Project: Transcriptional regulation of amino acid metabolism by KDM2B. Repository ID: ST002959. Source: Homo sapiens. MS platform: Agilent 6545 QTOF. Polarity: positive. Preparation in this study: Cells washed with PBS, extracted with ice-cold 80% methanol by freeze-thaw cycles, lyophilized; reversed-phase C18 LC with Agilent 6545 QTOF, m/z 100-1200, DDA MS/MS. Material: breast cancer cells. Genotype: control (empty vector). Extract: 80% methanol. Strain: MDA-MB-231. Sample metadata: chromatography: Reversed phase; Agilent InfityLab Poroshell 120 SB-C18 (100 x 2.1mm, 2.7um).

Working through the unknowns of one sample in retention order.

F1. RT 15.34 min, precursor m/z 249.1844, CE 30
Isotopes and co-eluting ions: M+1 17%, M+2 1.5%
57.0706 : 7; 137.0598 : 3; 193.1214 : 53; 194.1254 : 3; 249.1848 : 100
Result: The ion is C16H25O2+. A better scan would help confirm this.

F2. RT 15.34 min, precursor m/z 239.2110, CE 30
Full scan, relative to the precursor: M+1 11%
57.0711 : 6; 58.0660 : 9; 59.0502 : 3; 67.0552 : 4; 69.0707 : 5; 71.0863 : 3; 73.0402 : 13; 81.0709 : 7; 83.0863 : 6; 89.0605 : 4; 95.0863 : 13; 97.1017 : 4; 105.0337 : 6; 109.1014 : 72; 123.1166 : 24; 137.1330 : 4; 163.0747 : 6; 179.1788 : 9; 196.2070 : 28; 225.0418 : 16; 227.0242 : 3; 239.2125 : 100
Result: Precursor loses HNCO to 196.2070. By mass alone: 137.1330 C10H17+, 109.1014 C8H13+, 97.1017 C7H13+, 95.0863 C7H11+, 83.0863 C6H11+, 73.0402 C2H5N2O+.

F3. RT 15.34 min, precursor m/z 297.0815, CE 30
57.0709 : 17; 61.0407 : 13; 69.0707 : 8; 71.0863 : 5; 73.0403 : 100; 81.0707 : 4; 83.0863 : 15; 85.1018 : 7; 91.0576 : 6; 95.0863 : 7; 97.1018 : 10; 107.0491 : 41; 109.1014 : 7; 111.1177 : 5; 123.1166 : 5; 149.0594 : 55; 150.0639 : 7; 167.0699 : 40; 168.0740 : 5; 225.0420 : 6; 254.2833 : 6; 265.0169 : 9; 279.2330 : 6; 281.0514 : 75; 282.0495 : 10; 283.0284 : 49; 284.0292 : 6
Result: By mass alone: 111.1177 C8H15+, 97.1018 C7H13+, 95.0863 C7H11+, 85.1018 C6H13+, 83.0863 C6H11+, 73.0403 C2H5N2O+.

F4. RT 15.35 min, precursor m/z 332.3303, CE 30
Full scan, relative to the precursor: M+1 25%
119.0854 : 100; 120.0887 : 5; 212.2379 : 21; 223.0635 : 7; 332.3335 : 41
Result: Likely dodecyl-[(4-ethylphenyl)methyl]-dimethylazanium, CCCCCCCCCCCC[N+](C)(C)Cc1ccc(CC)cc1 or a close isomer (C23H42N, [M]+). Class: Benzene and substituted derivatives.
Peaks: 332.3335: C23H42N+ precursor | 212.2379: C14H30N+ | 119.0854: C9H11+
Possible structures for C23H42N [M]+ (probability): dodecyl-[(4-ethylphenyl)methyl]-dimethylazanium, CCCCCCCCCCCC[N+](C)(C)Cc1ccc(CC)cc1: 0.72 | something else: 0.28

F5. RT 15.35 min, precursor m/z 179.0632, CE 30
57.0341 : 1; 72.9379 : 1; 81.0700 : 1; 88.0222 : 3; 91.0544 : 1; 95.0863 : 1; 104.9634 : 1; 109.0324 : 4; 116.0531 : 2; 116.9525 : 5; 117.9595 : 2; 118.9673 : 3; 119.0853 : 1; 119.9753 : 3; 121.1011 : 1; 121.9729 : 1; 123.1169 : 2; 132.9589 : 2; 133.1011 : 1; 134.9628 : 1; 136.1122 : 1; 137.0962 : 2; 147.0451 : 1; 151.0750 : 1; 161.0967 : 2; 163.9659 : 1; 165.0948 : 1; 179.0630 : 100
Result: By mass alone: 91.0544 C7H7+.

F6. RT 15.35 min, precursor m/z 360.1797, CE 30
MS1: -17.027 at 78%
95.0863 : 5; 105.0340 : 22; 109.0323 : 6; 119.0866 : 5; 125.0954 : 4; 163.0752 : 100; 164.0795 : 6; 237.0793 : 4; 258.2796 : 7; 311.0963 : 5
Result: [M+NH4]+ of C20H22O5; best candidate, uncertain: Di(propylene glycol) dibenzoate, CC(COCC(C)OC(=O)c1ccccc1)OC(=O)c1ccccc1.
Peaks: 163.0752: C10H11O2+ | 119.0866: C9H11+ | 105.0340: C7H5O+ | 95.0863: C7H11+
Possible structures for C20H22O5 [M+NH4]+ (probability): Di(propylene glycol) dibenzoate, CC(COCC(C)OC(=O)c1ccccc1)OC(=O)c1ccccc1: 0.57 | 2-(2-benzoyloxypropoxy)propyl benzoate, CC(COC(=O)c1ccccc1)OCC(C)OC(=O)c1ccccc1: 0.12 | 2-(1-benzoyloxypropan-2-yloxy)propyl benzoate, CC(COC(=O)c1ccccc1)OC(C)COC(=O)c1ccccc1: 0.06 | 3-(3-benzoyloxypropoxy)propyl benzoate, O=C(OCCCOCCCOC(=O)c1ccccc1)c1ccccc1: 0.04 | something else: 0.21

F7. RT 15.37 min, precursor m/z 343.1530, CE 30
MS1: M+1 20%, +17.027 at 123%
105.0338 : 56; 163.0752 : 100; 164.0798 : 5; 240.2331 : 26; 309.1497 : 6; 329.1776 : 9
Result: [M+H]+ of C20H22O5; best candidate, uncertain: Di(propylene glycol) dibenzoate, CC(COCC(C)OC(=O)c1ccccc1)OC(=O)c1ccccc1. Class: Benzene and substituted derivatives.
Peaks: 163.0752: C10H11O2+ | 105.0338: C7H5O+
Possible structures for C20H22O5 [M+H]+ (probability): Di(propylene glycol) dibenzoate, CC(COCC(C)OC(=O)c1ccccc1)OC(=O)c1ccccc1: 0.58 | 2-(2-benzoyloxypropoxy)propyl benzoate, CC(COC(=O)c1ccccc1)OCC(C)OC(=O)c1ccccc1: 0.11 | 3-(3-benzoyloxypropoxy)propyl benzoate, O=C(OCCCOCCCOC(=O)c1ccccc1)c1ccccc1: 0.10 | 2-(1-benzoyloxypropan-2-yloxy)propyl benzoate, CC(COC(=O)c1ccccc1)OC(C)COC(=O)c1ccccc1: 0.09 | something else: 0.12

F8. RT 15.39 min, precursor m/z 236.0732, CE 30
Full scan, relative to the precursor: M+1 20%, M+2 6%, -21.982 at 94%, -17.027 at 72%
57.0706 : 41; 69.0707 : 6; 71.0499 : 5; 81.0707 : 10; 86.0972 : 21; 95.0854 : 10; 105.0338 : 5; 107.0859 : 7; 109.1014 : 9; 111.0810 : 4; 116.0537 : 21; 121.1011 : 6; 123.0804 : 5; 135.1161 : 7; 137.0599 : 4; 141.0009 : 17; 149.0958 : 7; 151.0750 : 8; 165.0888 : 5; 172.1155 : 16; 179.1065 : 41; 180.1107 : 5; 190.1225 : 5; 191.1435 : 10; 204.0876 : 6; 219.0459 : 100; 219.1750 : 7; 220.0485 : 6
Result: Best ion formula, uncertain: C12H14NO2S+.

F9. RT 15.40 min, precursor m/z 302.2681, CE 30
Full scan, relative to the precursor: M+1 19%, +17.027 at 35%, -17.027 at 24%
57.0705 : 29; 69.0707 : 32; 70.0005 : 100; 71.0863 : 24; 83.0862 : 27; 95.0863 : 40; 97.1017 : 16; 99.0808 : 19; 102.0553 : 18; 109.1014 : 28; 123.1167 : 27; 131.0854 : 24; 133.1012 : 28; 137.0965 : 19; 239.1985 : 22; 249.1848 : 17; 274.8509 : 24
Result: Best ion formula, uncertain: C17H36NO3+.
Peaks: 137.0965: C9H13O+ | 133.1012: C10H13+ | 131.0854: C10H11+ | 123.1167: C9H15+ | 109.1014: C8H13+ | 102.0553: C4H8NO2+ | 99.0808: C6H11O+ | 97.1017: C7H13+ | 95.0863: C7H11+ | 83.0862: C6H11+ | 71.0863: C5H11+ | 69.0707: C5H9+ | 57.0705: C4H9+

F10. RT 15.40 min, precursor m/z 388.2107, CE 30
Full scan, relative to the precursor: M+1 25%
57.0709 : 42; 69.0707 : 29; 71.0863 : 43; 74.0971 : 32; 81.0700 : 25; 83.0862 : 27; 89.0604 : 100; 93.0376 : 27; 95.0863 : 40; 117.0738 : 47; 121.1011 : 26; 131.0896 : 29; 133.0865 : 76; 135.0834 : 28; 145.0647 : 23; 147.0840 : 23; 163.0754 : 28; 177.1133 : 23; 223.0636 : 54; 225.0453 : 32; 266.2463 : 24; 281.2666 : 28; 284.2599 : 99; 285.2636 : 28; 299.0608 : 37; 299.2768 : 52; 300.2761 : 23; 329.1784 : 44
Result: Best ion formula, uncertain: C22H30NO5+. The call may need more than this one scan.
Peaks: 163.0754: C10H11O2+ | 145.0647: C10H9O+ | 121.1011: C9H13+ | 95.0863: C7H11+ | 83.0862: C6H11+ | 81.0700: C6H9+ | 71.0863: C5H11+ | 69.0707: C5H9+ | 57.0709: C4H9+

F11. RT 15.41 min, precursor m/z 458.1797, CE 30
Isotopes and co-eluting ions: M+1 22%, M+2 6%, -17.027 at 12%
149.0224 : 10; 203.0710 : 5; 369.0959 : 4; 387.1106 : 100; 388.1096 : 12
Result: Ion C24H28NO8+, likely [M+NH4]+ of C24H24O8; structure open.

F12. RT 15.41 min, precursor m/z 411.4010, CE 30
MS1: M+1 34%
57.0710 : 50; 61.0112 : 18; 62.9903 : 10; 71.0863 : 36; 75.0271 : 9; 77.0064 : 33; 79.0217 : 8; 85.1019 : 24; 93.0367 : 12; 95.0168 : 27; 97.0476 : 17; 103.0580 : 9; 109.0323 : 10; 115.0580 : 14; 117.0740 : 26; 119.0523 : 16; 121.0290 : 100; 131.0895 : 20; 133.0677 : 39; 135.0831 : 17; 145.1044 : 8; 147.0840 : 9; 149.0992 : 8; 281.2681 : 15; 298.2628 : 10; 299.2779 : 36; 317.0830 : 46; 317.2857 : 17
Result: By mass alone: 85.1019 C6H13+.

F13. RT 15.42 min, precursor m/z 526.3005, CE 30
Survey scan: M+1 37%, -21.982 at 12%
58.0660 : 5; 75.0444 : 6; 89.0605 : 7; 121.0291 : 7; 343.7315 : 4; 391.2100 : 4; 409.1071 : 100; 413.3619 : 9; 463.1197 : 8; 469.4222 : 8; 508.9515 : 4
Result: By mass alone: 89.0605 C4H9O2+, 75.0444 C3H7O2+.

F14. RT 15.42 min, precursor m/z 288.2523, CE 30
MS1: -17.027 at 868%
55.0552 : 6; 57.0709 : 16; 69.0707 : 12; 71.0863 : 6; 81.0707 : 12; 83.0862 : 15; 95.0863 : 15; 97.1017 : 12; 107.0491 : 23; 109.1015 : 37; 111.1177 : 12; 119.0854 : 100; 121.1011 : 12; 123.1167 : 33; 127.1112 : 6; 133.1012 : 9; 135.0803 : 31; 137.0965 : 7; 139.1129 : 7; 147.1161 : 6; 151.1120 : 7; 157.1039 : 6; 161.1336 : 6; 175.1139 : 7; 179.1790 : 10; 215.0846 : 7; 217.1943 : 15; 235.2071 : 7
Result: Ion C16H34NO3+, likely [M+NH4]+ of C16H30O3; structure open.
Peaks: 235.2071: C16H27O+ loss of 2 H2O + NH3 | 151.1120: C10H15O+ | 139.1129: C9H15O+ | 137.0965: C9H13O+ | 135.0803: C9H11O+ | 133.1012: C10H13+ | 127.1112: C8H15O+ | 123.1167: C9H15+ | 121.1011: C9H13+ | 119.0854: C9H11+ | 111.1177: C8H15+ | 109.1015: C8H13+ | 107.0491: C7H7O+ | 97.1017: C7H13+ | 95.0863: C7H11+ | 83.0862: C6H11+ | 81.0707: C6H9+ | 71.0863: C5H11+ | 69.0707: C5H9+ | 57.0709: C4H9+ | 55.0552: C4H7+

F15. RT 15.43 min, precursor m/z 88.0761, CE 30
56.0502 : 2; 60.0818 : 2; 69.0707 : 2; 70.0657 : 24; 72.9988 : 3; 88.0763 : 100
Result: The ion is C4H10NO+.
Peaks: 88.0763: C4H10NO+ precursor | 70.0657: C4H8N+ loss of H2O | 60.0818: C3H10N+ loss of CO | 56.0502: C3H6N+ loss of CH4O
Possible structures (probability): Diethanolamine, OCCNCCO as [M+H-H2O]+: 0.28 | 1,2-dimethylaziridin-2-ol, CN1CC1(C)O as [M+H]+: 0.05 | 2-(1-Aziridinyl)ethanol, OCCN1CC1 as [M+H]+: 0.04 | something else: 0.63

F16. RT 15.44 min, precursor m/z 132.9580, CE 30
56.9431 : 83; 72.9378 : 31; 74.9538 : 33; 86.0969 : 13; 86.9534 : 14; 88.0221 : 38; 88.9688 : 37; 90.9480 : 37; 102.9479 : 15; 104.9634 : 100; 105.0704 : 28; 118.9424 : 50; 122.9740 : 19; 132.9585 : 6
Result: Likely inorganic or metal-containing ion.

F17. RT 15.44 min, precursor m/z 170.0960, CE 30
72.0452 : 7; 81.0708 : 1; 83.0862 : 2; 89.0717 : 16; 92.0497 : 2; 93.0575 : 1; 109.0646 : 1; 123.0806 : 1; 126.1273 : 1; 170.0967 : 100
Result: The ion is C12H12N+. Possibly formed in the source.

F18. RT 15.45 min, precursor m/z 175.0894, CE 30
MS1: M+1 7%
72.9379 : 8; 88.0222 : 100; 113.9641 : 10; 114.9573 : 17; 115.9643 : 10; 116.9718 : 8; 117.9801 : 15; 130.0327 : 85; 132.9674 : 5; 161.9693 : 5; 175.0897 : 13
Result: [M+H]+ of C7H14N2OS; best candidate, uncertain: N,N-dimethylmorpholine-4-carbothioamide, CN(C)C(=S)N1CCOCC1.
Peaks: 175.0897: C7H15N2OS+ precursor | 130.0327: C5H8NOS+ loss of C2H7N | 88.0222: C3H6NS+ loss of C4H9NO
Possible structures for C7H14N2OS [M+H]+ (probability): N,N-dimethylmorpholine-4-carbothioamide, CN(C)C(=S)N1CCOCC1: 0.54 | something else: 0.46

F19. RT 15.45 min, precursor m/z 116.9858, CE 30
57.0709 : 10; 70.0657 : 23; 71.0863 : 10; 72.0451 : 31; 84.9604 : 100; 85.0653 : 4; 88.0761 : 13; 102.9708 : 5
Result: Precursor loses CH4O to 84.9604.
